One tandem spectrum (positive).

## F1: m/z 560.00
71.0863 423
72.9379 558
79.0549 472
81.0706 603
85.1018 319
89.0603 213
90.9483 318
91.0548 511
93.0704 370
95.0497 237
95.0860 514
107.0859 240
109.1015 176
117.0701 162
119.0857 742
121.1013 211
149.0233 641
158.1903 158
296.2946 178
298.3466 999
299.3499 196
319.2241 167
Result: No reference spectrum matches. Formula: undetermined. By mass alone: 158.1903 C10H24N+, 121.1013 C9H13+, 119.0857 C9H11+, 117.0701 C9H9+, 109.1015 C8H13+, 107.0859 C8H11+, 95.0860 C7H11+, 95.0497 C6H7O+, 93.0704 C7H9+, 91.0548 C7H7+, 89.0603 C4H9O2+, 85.1018 C6H13+, 81.0706 C6H9+, 79.0549 C6H7+, 71.0863 C5H11+. Possible markers: 91.0548 (benzyl or tropylium), 89.0603 (polyethylene glycol unit). RT = 36.0 min

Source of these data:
Acquired on: Q Exactive
Material: sewage sludge
Project: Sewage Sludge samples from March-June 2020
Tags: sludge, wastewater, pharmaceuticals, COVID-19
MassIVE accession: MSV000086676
